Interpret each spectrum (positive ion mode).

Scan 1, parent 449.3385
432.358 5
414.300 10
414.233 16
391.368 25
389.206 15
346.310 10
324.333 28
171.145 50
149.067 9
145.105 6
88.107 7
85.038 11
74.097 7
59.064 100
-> Neutral losses: H2O + NH3 to 414.300. Small ions: 74.097 C4H12N+. It comes off at 144 s.

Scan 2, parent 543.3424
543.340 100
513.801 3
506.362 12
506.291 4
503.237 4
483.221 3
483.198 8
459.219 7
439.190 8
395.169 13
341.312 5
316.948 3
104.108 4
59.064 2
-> Best ion formula, uncertain: C27H53NaO7P+. This ion alone may not settle the call. It comes off at 145 s.

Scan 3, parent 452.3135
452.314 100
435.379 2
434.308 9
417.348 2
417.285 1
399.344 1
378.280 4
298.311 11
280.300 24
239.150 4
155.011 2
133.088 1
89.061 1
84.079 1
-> Best ion formula, uncertain: C22H47NO6P+. This scan alone may not settle the call. It comes off at 147 s.
Annotated peaks: 239.150: C13H21NO3+•; 280.300: C19H38N+ (loss of C3H9O6P); 298.311: C19H40NO+ (loss of C3H7O5P); 452.314: C22H47NO6P+ precursor

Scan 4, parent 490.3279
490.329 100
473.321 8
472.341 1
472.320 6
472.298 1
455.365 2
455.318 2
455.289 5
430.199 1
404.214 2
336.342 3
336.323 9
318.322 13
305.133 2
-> Best ion formula, uncertain: C25H49NO6P+. This scan alone may not settle the call. It comes off at 147 s.

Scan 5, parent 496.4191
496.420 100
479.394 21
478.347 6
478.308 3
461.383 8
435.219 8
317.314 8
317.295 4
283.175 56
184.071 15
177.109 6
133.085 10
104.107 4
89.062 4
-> Likely formula C26H54O7 ([M+NH4]+, ion C26H58NO7+). This scan alone may not settle the call. It comes off at 147 s.
Possible structures for C26H54O7 [M+NH4]+ (probability): 3,6,9,12,15,18-Hexaoxadotriacontan-1-ol, CCCCCCCCCCCCCCOCCOCCOCCOCCOCCOCCO: 0.30; CCCCCCCCCCCCC(C)OCCOCCOCCOCCOCCOCCO (in silico): 0.05; something else: 0.65
Annotated peaks: 283.175: C12H27O7+; 461.383: C26H53O6+ (loss of H2O + NH3); 479.394: C26H55O7+ (loss of NH3); 496.420: C26H58NO7+ precursor

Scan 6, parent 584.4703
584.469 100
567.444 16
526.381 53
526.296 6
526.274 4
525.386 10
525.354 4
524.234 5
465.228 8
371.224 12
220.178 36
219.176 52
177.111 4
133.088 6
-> Best ion formula, uncertain: C30H66NO9+. This scan alone may not settle the call. It comes off at 148 s.

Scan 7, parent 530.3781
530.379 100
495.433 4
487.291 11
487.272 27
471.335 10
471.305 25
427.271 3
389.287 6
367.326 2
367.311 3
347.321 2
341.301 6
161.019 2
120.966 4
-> Neutral losses: C3H9N to 471.305. It comes off at 150 s.

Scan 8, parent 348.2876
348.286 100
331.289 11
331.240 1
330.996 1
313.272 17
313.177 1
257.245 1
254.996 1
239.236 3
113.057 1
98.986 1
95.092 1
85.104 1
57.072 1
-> The ion is C20H39NNaO2+. This ion alone may not settle the call. It comes off at 152 s.

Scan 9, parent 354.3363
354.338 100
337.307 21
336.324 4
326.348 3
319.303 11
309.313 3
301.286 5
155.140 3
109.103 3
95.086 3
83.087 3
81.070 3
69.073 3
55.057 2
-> Best ion formula, uncertain: C22H44NO2+. It comes off at 152 s.

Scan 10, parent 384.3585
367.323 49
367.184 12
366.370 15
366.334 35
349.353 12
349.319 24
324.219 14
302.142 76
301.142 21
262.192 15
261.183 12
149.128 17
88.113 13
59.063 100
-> Small ions: 149.128 C6H17N2O2+, 88.113 C5H14N+. It comes off at 152 s.

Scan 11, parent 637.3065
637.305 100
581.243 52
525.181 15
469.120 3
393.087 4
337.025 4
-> Best ion formula, uncertain: C33H51O8P2+. This ion alone may not settle the call. It comes off at 153 s.
Annotated peaks: 393.087: C15H23O8P2+; 469.120: C21H27O8P2+ (loss of C12H24); 525.181: C25H35O8P2+ (loss of C8H16); 581.243: C29H43O8P2+ (loss of C4H8); 637.305: C33H51O8P2+ precursor

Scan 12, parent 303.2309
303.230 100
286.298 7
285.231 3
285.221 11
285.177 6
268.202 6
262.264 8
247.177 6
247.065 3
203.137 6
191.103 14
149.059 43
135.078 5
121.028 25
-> Best ion formula, uncertain: C20H31O2+. It comes off at 154 s.
Annotated peaks: 121.028: C7H5O2+ (loss of C13H26); 149.059: C9H9O2+ (loss of C11H22); 285.221: C20H29O+ (loss of H2O); 303.230: C20H31O2+ precursor

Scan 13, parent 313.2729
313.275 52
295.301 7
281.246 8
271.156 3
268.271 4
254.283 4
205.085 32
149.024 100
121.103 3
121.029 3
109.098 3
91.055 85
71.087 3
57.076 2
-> Best ion formula, uncertain: C19H37O3+. This ion alone may not settle the call. It comes off at 154 s.

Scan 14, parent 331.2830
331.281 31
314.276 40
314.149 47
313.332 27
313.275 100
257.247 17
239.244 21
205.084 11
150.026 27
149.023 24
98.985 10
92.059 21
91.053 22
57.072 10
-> A weak lead: MG 16:0, C19H38O4, [M+H]+. It comes off at 155 s.

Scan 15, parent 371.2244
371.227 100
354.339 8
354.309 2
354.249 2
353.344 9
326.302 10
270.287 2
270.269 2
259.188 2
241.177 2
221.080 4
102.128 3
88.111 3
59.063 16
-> Small ions: 102.128 C6H16N+, 88.111 C5H14N+. It comes off at 155 s.

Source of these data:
Organism or sample type: Mus musculus
This injection: time: 24 weeks of age; material: dorsal root ganglia; strain: C57BL/6; treatment: high-fat diet plus streptozotocin
Title: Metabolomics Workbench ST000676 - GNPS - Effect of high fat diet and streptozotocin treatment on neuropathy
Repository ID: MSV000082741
